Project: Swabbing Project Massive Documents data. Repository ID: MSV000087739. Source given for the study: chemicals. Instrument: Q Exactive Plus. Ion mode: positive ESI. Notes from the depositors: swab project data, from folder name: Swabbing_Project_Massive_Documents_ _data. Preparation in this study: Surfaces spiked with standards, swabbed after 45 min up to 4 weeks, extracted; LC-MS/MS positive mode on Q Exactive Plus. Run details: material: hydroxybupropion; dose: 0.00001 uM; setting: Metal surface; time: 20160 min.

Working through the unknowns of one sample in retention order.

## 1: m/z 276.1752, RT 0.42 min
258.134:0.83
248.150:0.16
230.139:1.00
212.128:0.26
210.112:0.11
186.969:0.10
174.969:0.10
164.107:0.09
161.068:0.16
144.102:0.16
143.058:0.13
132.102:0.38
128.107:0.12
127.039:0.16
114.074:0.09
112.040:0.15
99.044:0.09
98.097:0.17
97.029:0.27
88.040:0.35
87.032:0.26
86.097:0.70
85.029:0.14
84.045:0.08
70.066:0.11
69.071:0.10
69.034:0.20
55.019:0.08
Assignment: Reads as inorganic or metal-containing ion. A better scan would help confirm this.

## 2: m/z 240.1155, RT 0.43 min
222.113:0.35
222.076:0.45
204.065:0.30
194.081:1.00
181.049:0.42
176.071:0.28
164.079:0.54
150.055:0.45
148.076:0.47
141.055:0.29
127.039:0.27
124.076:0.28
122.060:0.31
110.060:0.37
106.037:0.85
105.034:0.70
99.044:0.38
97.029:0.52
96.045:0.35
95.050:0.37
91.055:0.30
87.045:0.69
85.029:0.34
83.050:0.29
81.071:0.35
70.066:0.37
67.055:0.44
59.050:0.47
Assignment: Reads as metal adduct ion. A better scan would help confirm this.

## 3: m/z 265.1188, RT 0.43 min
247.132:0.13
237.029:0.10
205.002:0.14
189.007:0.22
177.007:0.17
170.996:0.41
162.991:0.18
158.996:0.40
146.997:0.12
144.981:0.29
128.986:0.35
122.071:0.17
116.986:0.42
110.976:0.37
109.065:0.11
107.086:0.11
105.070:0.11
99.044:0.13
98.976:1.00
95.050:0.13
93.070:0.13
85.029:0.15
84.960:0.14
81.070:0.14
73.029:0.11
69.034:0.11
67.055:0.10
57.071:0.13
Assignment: Composition C13H17N2O4+; not identified further. A better scan would help confirm this. Much of the strong signal is not assigned to this ion.

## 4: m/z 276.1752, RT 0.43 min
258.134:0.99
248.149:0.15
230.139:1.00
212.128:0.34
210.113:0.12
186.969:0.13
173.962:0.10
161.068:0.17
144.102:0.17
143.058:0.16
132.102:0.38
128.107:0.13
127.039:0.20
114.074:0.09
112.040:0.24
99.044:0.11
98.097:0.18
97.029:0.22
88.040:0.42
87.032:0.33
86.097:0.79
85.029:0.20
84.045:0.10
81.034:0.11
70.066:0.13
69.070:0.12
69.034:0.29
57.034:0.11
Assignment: Reads as inorganic or metal-containing ion. A better scan would help confirm this.

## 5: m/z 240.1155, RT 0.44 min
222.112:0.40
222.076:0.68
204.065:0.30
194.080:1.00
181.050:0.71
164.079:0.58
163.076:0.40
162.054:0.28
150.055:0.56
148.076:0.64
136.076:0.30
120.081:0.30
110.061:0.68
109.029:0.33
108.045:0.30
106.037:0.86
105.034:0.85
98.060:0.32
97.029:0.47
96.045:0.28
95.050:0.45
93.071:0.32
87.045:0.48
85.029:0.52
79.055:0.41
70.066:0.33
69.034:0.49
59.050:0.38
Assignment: Reads as metal adduct ion. A better scan would help confirm this.

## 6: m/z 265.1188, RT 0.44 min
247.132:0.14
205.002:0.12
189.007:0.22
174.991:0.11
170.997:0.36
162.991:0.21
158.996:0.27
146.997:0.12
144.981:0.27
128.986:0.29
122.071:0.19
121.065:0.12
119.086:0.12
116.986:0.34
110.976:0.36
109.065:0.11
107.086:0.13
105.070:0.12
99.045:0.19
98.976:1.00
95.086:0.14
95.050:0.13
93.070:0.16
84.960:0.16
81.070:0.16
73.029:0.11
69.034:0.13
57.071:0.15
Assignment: Composition C13H17N2O4+; not identified further. A better scan would help confirm this.

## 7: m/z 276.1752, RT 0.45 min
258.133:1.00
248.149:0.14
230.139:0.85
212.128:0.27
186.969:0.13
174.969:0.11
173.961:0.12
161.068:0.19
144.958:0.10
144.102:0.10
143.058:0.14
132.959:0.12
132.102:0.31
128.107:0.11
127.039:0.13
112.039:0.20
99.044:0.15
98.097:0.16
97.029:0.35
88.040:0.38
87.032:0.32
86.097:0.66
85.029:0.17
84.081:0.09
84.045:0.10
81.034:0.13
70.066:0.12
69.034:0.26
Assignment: Reads as inorganic or metal-containing ion. A better scan would help confirm this.

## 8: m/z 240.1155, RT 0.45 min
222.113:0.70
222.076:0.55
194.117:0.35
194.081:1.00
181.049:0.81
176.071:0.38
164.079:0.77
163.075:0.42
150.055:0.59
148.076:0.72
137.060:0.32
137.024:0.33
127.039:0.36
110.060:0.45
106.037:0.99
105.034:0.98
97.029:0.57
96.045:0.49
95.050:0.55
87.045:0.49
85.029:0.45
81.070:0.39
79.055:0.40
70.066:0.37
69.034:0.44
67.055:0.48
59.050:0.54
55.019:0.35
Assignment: Reads as metal adduct ion. A better scan would help confirm this.
